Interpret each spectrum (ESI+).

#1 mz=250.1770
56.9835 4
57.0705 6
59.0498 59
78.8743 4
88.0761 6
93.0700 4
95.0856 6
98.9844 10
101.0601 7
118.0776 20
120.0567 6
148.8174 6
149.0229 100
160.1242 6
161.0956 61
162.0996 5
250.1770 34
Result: The ion is C13H25NNaO2+. This ion alone may not settle the call. Some main peaks are unassigned, so the spectrum may be mixed. Eluted at 8.7 min.

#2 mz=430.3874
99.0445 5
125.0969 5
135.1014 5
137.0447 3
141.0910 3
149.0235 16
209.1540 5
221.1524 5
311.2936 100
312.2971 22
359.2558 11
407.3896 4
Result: Tentative formulas, best first: C25H52NO4+ (score 0.86, explains 69%). If C25H52NO4+: fragments: 311.2936 C20H39O2+, 221.1524 C14H21O2+, 209.1540 C13H21O2+, 135.1014 C6H15O3+, 125.0969 C8H13O+, 99.0445 C5H7O2+. Eluted at 8.6 min.

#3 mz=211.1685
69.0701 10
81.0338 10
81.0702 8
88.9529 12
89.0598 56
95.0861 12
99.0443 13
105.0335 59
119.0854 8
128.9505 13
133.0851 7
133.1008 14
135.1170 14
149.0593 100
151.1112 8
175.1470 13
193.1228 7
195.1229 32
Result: C13H23O2+; most likely C13H22O2 as [M+H]+. No structure assigned. Eluted at 8.6 min.

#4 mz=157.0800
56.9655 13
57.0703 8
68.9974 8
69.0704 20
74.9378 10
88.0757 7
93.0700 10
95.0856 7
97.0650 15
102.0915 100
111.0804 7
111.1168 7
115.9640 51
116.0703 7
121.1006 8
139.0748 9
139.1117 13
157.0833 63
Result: Small ions: 95.0856 C7H11+, 93.0700 C7H9+, 69.0704 C5H9+, 57.0703 C4H9+. Eluted at 8.8 min.

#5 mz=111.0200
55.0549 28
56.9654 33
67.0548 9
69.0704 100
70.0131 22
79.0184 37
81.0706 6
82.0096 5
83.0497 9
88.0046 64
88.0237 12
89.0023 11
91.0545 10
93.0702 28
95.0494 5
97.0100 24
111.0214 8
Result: No annotation. Eluted at 8.8 min.

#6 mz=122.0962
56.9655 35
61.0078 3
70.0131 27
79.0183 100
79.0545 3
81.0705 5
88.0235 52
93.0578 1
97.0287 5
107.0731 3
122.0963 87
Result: The ion is C8H12N+. This scan alone may not settle the call. Some main peaks are unassigned, so the spectrum may be mixed. Eluted at 8.7 min.

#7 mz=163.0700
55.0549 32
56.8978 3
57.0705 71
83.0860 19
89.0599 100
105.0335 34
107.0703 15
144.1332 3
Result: Small ions: 107.0703 C4H11O3+, 89.0599 C4H9O2+. Commonly read as 89.0599 (polyethylene glycol unit), though other structures fit. Eluted at 8.6 min.

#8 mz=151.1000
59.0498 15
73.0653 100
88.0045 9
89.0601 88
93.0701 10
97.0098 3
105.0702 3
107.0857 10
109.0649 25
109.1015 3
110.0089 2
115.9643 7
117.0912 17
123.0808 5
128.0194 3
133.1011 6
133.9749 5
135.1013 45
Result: Small ions: 123.0808 C8H11O+, 109.0649 C7H9O+, 107.0857 C8H11+, 93.0701 C7H9+. Eluted at 8.7 min.

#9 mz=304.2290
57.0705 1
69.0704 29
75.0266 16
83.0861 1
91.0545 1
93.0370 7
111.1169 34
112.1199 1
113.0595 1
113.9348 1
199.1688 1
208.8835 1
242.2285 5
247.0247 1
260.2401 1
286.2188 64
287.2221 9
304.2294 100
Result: Mass differences fit H2O to 286.2188. Tentative formulas, best first: C16H34NO2S+ (score 0.51, explains 78%). Top candidate: [M+H]+ of C16H33NO2S. If C16H34NO2S+: assigned ions: 286.2188 C16H32NOS+, 111.1169 C8H15+, 93.0370 C3H9OS+, 75.0266 C3H7S+, 69.0704 C5H9+. Eluted at 8.7 min.

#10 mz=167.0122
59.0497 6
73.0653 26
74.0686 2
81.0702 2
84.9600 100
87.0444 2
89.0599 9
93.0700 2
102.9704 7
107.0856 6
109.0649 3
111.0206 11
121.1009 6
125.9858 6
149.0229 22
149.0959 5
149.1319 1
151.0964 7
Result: Small ions: 59.0497 C3H7O+. Eluted at 8.6 min.

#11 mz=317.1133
55.0016 3
57.0136 3
89.9155 4
93.8813 4
109.1018 4 C8H13+
115.0755 4 C6H11O2+
143.9698 7
161.9792 7
203.1070 5 C13H15O2+ loss of C3H2N2O3
208.9388 18
209.9460 9
253.1942 7
257.0922 26 C14H13N2O3+ loss of C2H4O2
272.2582 6
285.0861 100 C15H13N2O4+ loss of CH4O
286.0899 7
299.0567 6
Result: Best ion formula, uncertain: C16H17N2O5+. Eluted at 8.6 min.

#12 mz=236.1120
57.0341 8 C3H5O+ loss of C6H13NO5
57.0705 10 C4H9+ loss of C5H9NO6
75.0444 7 C3H7O2+ loss of C6H11NO4
89.0598 12 C4H9O2+ loss of C5H9NO4
89.8947 5
95.0863 6 C7H11+ loss of C2H7NO6
99.0442 8 C5H7O2+ loss of C4H11NO4
101.0599 42 C5H9O2+ loss of C4H9NO4
103.0754 5 C5H11O2+ loss of C4H7NO4
109.1013 7 C8H13+ loss of CH5NO6
117.0546 7 C5H9O3+ loss of C4H9NO3
159.0646 100 C7H11O4+ loss of C2H7NO2
163.0756 10
179.1055 12
201.9261 6
215.1682 6
218.1113 12
234.0508 7
Result: Likely triacetin, CC(=O)OCC(COC(C)=O)OC(C)=O (C9H14O6, [M+NH4]+). Class: Carboxylic acids and derivatives. Eluted at 8.6 min.
Chance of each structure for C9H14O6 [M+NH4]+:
  triacetin, CC(=O)OCC(COC(C)=O)OC(C)=O 0.71
  1,1-diacetyloxypropan-2-yl acetate, CC(=O)OC(C)C(OC(C)=O)OC(C)=O 0.06
  something else 0.23

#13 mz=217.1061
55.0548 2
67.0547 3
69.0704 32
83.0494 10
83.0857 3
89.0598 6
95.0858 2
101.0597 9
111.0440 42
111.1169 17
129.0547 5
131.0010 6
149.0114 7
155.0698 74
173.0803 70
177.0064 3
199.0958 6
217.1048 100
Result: Tentative formulas, best first: C10H17O5+ (score 0.81, explains 85%). Top candidate: [M+H]+ of C10H16O5. If C10H17O5+: peaks explained: 199.0958 C10H15O4+, 173.0803 C8H13O4+, 155.0698 C8H11O3+, 129.0547 C6H9O3+, 111.1169 C8H15+, 111.0440 C6H7O2+, 101.0597 C5H9O2+, 89.0598 C4H9O2+, 83.0857 C6H11+, 83.0494 C5H7O+, 69.0704 C5H9+. Eluted at 8.6 min.

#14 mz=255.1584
63.9392 5
95.0859 11 C7H11+ loss of C7H12O4
97.0652 7 C6H9O+ loss of C8H14O3
105.0338 15 C7H5O+ loss of C7H18O3
105.0701 6 C8H9+ loss of C6H14O4
107.0858 9 C8H11+ loss of C6H12O4
109.1014 27 C8H13+ loss of C6H10O4
125.0965 11 C8H13O+ loss of C6H10O3
130.8801 6
137.0960 12 C9H13O+ loss of C5H10O3
143.9327 6
149.0594 7
149.1314 12 C11H17+ loss of C3H6O4
151.1479 14 C11H19+ loss of C3H4O4
162.9226 7
163.0749 49
167.1429 9 C11H19O+ loss of C3H4O3
195.1371 100 C12H19O2+ loss of C2H4O2
Result: Best ion formula, uncertain: C14H23O4+. Eluted at 8.8 min.

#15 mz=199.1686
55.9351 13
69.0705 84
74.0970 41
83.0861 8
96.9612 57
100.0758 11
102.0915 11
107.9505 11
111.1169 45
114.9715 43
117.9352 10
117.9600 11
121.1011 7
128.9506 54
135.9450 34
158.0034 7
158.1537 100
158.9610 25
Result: C12H23O2+; most likely C12H22O2 as [M+H]+. No structure assigned. Some main peaks are unassigned, so the spectrum may be mixed. Eluted at 8.8 min.

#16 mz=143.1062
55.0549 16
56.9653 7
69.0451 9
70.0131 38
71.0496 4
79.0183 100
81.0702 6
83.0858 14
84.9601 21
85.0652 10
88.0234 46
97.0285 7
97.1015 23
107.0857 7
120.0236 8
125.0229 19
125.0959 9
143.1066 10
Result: C8H15O2+; most likely C8H14O2 as [M+H]+. No structure assigned. Some main peaks are unassigned, so the spectrum may be mixed. Eluted at 8.7 min.

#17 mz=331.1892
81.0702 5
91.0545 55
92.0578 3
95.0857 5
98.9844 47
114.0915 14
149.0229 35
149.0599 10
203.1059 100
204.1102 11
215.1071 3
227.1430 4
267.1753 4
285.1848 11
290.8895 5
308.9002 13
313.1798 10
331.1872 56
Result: Mass differences fit CH2O2 to 285.1848. Small ions: 114.0915 C6H12NO+, 95.0857 C7H11+, 91.0545 C7H7+. Commonly read as 91.0545 (benzyl or tropylium), though other structures fit. Eluted at 8.6 min.

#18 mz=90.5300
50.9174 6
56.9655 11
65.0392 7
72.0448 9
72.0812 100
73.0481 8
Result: No annotation. Eluted at 8.6 min.

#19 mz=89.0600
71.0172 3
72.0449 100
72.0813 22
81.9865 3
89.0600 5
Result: Best ion formula, uncertain: C4H9O2+. May be an in-source fragment. Some main peaks are unassigned, so the spectrum may be mixed. Eluted at 8.8 min.

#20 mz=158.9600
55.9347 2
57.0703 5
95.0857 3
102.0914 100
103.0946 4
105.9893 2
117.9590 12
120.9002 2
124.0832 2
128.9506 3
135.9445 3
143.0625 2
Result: Likely inorganic or metal-containing ion. This scan alone may not settle the call. Eluted at 8.8 min.

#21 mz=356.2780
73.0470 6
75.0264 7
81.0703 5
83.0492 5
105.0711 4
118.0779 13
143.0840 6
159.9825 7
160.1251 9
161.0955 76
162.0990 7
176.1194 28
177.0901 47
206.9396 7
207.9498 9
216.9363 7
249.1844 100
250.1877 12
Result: Tentative formulas, best first: C20H38NO4+ (score 0.57, explains 44%). If C20H38NO4+: fragments: 177.0901 C11H13O2+, 161.0955 C11H13O+, 83.0492 C5H7O+, 81.0703 C6H9+. Eluted at 8.7 min.

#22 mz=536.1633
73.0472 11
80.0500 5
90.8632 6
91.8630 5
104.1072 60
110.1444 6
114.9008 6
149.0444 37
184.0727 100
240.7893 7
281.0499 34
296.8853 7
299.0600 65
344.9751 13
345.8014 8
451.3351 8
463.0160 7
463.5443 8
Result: Small ions: 104.1072 C5H14NO+, 80.0500 C5H6N+. Commonly read as 104.1072 (choline), though other structures fit. Eluted at 8.6 min.

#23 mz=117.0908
58.0656 23
59.0498 100 C3H7O+ loss of C3H6O
59.0734 14
71.0488 8 C4H7O+ loss of C2H6O
72.0448 23
72.0811 13
72.9184 9
73.0650 19 C4H9O+ loss of C2H4O
75.0265 40
88.0754 9
89.0602 73 C4H9O2+ loss of C2H4
89.0793 21
96.8769 9
100.1121 39
117.0913 21 precursor
Result: Best ion formula, uncertain: C6H13O2+. May be an in-source fragment. Eluted at 8.7 min.

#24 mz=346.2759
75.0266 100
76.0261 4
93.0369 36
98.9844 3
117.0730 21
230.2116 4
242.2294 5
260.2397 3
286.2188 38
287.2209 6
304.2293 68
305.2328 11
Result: Mass differences fit C3H6 to 304.2293. Tentative formulas, best first: C19H40NO2S+ (score 0.23, explains 77%). Eluted at 8.6 min.

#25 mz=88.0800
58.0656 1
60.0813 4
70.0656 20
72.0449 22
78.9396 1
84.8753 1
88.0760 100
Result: Unassigned. Eluted at 8.8 min.

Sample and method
Listed for the study as a whole: Bacteria, Fungi
Instrument: Q Exactive Plus
Setting: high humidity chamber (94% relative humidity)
Material: building material coupon swab
Study: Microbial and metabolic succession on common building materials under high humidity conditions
Keywords: metabolomics, built environment
